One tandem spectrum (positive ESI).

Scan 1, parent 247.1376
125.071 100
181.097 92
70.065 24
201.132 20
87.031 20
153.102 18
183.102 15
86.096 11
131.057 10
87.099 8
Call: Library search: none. Formula: undetermined. Mass differences fit CH2O2 to 201.132. Retention time: 1.4 min.

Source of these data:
Species: Burkholderia
Instrument: Orbitrap ID-X
Preparation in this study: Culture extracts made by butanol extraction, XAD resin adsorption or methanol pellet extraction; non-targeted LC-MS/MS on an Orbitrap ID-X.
Sample: extract: butanol; medium: M20; method: Orbitrap ID-X LC-MS/MS
Dataset: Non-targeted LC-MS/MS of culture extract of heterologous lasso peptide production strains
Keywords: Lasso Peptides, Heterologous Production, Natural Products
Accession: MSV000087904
